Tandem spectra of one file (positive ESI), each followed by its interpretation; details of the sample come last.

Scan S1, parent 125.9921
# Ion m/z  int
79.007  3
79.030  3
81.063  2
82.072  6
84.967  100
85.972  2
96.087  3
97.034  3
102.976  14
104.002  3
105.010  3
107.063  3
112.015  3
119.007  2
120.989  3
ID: Likely inorganic or metal-containing ion. (p = 0.80). Eluted at 2.2 min.

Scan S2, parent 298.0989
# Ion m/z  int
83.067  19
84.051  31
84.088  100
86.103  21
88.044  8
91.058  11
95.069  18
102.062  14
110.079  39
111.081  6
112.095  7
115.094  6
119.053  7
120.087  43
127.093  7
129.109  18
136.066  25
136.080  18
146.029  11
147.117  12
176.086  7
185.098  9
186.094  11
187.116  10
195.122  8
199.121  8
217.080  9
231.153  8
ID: Ion formula probably C11H16N5O3S+. A better scan would help confirm this. Some main peaks are unassigned, so the spectrum may be mixed. Eluted at 2.3 min.

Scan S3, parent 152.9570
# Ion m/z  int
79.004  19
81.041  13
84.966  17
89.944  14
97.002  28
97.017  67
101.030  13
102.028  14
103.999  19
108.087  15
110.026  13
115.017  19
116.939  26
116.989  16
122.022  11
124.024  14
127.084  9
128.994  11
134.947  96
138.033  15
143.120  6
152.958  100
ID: Mass differences fit H2O to 134.947. Eluted at 2.2 min.

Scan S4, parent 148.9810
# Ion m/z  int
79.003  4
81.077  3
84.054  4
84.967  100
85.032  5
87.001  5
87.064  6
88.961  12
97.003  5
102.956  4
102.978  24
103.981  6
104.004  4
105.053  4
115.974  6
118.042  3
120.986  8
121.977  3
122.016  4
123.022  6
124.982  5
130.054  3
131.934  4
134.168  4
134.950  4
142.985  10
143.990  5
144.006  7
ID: Likely inorganic or metal-containing ion. A better scan would help confirm this. (p = 0.77). Eluted at 2.1 min.

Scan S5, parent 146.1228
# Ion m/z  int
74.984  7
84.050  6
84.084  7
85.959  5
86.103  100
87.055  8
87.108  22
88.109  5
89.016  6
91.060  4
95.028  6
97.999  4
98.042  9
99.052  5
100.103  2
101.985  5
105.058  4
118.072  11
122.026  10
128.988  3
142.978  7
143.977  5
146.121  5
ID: Mass differences fit C2H4O2 to 86.103. Eluted at 2.3 min.

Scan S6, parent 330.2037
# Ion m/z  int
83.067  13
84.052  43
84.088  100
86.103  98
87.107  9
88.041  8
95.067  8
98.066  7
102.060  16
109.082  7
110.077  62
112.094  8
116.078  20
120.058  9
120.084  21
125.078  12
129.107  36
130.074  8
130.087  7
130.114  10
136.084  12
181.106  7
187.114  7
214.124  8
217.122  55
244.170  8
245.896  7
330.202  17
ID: Ion formula probably C15H28N3O5+. The call may need more than this one scan. Some main peaks are unassigned, so the spectrum may be mixed. Eluted at 2.4 min.

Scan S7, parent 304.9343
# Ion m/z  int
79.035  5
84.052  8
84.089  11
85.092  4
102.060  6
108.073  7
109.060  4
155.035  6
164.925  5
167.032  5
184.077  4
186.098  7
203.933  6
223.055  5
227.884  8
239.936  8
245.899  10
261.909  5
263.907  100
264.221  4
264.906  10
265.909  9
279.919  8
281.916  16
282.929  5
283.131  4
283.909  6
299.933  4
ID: Likely inorganic or metal-containing ion. A better scan would help confirm this. (p = 0.78). Eluted at 2.2 min.

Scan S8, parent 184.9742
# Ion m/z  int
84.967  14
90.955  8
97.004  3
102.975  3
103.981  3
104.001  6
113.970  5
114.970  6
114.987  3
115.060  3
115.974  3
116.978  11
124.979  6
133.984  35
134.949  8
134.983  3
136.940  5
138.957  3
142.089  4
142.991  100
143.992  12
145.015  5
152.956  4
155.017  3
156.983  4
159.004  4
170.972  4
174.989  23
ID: Likely inorganic or metal-containing ion. (p = 0.80). Eluted at 2.1 min.

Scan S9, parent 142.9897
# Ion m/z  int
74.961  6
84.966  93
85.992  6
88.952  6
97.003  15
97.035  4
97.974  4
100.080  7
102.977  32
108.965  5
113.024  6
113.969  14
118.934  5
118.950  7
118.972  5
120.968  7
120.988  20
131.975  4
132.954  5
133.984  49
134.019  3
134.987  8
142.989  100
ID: Likely inorganic or metal-containing ion. (p = 0.80). Eluted at 2.1 min.

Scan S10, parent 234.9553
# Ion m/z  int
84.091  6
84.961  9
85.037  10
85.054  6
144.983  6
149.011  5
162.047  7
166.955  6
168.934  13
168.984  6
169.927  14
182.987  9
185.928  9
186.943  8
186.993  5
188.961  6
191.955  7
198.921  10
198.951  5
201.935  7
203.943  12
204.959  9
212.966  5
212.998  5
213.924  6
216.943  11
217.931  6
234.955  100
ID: Mass differences fit NH3 to 217.931. Eluted at 2.2 min.

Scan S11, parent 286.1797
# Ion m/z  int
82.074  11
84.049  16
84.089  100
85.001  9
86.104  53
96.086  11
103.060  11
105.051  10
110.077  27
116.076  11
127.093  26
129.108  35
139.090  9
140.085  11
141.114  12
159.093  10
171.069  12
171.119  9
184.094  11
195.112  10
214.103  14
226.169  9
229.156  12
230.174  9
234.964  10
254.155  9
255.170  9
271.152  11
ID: Fragments with one fitting formula: 171.119 C13H15+. Eluted at 2.4 min.

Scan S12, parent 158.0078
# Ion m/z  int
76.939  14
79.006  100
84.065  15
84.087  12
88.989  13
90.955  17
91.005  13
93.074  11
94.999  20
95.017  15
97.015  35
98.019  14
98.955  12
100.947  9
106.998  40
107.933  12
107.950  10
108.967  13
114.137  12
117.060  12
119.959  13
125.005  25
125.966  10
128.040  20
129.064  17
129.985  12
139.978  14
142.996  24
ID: Formula candidates: C5H4NO5+ 0.41. Eluted at 2.3 min.

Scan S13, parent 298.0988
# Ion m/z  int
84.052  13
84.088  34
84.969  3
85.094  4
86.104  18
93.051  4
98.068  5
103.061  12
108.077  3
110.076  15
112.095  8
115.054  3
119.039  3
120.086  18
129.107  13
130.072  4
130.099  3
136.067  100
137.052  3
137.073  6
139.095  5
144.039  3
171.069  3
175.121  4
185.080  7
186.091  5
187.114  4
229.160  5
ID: Ion formula probably C11H16N5O3S+. A better scan would help confirm this. (p = 0.69). Eluted at 2.4 min.
Ranked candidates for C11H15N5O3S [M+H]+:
- 0.14 5'-methylthioadenosine, CSCC1OC(n2cnc3c(N)ncnc32)C(O)C1O
- 0.86 not listed

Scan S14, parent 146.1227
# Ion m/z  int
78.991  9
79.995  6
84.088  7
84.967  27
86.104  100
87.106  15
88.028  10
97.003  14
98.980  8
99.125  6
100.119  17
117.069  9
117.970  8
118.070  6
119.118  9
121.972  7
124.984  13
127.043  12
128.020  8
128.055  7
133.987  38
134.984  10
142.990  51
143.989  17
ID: Mass differences fit CH2O2 to 100.119. Eluted at 2.2 min.

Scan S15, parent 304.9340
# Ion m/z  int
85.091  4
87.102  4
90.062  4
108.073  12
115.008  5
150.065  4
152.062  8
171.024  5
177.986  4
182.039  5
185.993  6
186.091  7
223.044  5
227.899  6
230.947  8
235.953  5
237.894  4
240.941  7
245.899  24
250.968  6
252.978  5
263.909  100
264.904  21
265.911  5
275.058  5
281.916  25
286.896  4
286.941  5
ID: Likely inorganic or metal-containing ion. A better scan would help confirm this. (p = 0.78). Eluted at 2.2 min.

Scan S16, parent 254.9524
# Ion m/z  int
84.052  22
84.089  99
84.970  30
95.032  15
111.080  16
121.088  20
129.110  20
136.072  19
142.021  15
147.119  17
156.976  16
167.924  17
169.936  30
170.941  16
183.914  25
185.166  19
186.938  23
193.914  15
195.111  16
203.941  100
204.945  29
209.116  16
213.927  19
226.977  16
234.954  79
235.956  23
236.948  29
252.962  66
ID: Likely inorganic or metal-containing ion. A better scan would help confirm this. (p = 0.78). Eluted at 2.3 min.

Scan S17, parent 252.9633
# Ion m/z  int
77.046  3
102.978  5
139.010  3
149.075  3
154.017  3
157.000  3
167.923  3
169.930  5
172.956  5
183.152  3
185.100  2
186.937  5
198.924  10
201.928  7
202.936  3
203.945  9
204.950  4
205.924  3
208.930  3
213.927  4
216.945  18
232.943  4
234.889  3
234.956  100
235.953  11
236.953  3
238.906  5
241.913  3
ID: Likely inorganic or metal-containing ion. A better scan would help confirm this. (p = 0.78). Eluted at 2.2 min.

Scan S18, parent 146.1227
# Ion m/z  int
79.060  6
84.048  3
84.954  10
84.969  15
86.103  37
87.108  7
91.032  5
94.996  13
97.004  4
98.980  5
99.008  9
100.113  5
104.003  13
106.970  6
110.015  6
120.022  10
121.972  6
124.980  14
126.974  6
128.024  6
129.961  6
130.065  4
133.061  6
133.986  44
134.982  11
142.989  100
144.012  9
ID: Mass differences fit C2H4O2 to 86.103. Eluted at 2.2 min.

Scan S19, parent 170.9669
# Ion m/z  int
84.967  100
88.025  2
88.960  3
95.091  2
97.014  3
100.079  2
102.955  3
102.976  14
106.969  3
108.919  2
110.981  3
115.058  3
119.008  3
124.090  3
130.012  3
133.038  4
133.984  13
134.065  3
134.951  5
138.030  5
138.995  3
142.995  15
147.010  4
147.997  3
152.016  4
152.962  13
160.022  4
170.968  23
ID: Likely inorganic or metal-containing ion. (p = 0.80). Eluted at 2.1 min.

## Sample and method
Organism or sample type: Mus musculus
MS platform: impact
Treatment: Leishmania major infection
Extract: aqueous (50% methanol)
Material: ear tissue, lesion site or matched center
Time: 8 weeks post-infection
Study: Leishmania major ear infection Apr 2017
